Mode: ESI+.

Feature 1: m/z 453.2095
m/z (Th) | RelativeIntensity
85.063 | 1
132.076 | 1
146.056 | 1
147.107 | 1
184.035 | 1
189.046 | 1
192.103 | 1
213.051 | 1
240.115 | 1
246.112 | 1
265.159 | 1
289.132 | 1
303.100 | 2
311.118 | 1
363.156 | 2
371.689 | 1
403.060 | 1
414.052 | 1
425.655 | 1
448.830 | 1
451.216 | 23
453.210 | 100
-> The ion is C18H38KO10+. This ion alone may not settle the call. Eluted at 2.6 min.

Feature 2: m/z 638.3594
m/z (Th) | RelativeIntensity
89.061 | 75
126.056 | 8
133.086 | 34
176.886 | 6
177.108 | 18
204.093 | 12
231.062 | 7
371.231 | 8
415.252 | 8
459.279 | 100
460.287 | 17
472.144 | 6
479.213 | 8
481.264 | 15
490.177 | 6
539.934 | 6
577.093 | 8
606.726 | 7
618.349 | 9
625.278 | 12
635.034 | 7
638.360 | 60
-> Tentative composition C26H56NO16+. (p = 0.58). Eluted at 2.5 min.
Peak assignments: 89.061: C4H9O2+; 204.093: C16H12+•; 415.252: C18H39O10+; 459.279: C20H43O11+; 460.287: C23H42NO8+; 638.360: C26H56NO16+ (precursor)

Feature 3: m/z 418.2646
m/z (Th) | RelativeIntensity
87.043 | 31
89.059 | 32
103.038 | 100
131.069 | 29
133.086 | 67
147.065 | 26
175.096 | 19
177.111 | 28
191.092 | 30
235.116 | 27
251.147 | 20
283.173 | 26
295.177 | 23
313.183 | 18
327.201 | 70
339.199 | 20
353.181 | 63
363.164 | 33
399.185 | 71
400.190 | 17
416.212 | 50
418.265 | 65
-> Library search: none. No formula scored well. Precursor loses C3H9NO2 to 327.201. Small ions: 89.059 C4H9O2+, 87.043 C4H7O2+. Eluted at 2.5 min.

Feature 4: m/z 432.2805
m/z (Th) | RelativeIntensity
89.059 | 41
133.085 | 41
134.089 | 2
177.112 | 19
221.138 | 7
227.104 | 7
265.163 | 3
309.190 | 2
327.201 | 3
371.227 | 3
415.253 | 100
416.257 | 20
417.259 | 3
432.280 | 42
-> [M+NH4]+ of C18H38O10, probably Nonaethylene glycol, OCCOCCOCCOCCOCCOCCOCCOCCOCCO. (p = 0.87). Eluted at 2.6 min.
Structure candidates for C18H38O10 [M+NH4]+, most likely first: 87% Nonaethylene glycol, OCCOCCOCCOCCOCCOCCOCCOCCOCCO; 13% other
Peak assignments: 89.059: C4H9O2+ (piece *CCOCCO); 221.138: C10H21O5+ (piece *CCOCCOCCOCCOCCO); 415.253: C18H39O10+ loss of NH3; 432.280: C18H42NO10+ (precursor)

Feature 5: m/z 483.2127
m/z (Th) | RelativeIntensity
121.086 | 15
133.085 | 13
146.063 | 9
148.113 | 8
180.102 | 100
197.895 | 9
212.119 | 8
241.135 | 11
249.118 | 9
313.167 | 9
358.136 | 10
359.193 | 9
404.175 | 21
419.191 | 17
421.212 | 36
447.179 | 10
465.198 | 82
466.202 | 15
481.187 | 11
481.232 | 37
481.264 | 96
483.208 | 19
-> C26H31N2O7+; most likely C26H30N2O7 as [M+H]+. No structure assigned. A better scan would help confirm this. (p = 0.82). Eluted at 2.6 min.
Peak assignments: 121.086: C5H13O3+; 180.102: C10H14NO2+; 404.175: C24H24N2O4+•; 419.191: C22H29NO7+•; 421.212: C25H29N2O4+ loss of CH2O3; 465.198: C26H29N2O6+ loss of H2O; 483.208: C26H31N2O7+ (precursor)

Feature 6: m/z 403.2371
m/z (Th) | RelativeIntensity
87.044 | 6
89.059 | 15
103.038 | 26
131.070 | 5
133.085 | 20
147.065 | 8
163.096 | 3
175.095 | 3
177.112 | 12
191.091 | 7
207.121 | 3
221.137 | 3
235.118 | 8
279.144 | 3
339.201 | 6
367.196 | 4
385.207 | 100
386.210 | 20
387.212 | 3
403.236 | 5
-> Likely magnesium adduct ion: MgC14H36N4O6Na+. (p = 0.73). Eluted at 2.5 min.

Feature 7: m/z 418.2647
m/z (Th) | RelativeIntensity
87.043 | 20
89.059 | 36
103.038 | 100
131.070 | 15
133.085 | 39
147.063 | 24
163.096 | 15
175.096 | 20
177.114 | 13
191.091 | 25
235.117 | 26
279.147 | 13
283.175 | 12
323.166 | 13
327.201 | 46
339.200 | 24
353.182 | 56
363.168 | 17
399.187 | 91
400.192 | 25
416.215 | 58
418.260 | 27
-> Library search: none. No formula scored well. Precursor loses C3H9NO2 to 327.201. Small ions: 103.038 C4H7O3+, 89.059 C4H9O2+, 87.043 C4H7O2+. Eluted at 2.5 min.

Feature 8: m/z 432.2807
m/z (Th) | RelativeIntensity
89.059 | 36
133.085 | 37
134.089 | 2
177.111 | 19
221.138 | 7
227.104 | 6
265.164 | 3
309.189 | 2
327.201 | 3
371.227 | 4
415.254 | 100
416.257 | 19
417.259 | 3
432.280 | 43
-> [M+NH4]+ of C18H38O10, probably Nonaethylene glycol, OCCOCCOCCOCCOCCOCCOCCOCCOCCO. (p = 0.87). Eluted at 2.6 min.
Structure candidates for C18H38O10 [M+NH4]+, most likely first: 87% Nonaethylene glycol, OCCOCCOCCOCCOCCOCCOCCOCCOCCO; 13% other
Peak assignments: 89.059: C4H9O2+ (piece *CCOCCO); 221.138: C10H21O5+ (piece *CCOCCOCCOCCOCCO); 415.254: C18H39O10+ loss of NH3; 432.280: C18H42NO10+ (precursor)

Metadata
Source: Homo sapiens
Acquired on: maXis
Study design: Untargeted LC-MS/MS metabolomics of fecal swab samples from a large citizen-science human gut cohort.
Clinical group: unhealthy (not otherwise specified)
Material: feces
Extract: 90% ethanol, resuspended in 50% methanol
Dataset: AmericanGut3K dataset
Keywords: Fecal
Accession: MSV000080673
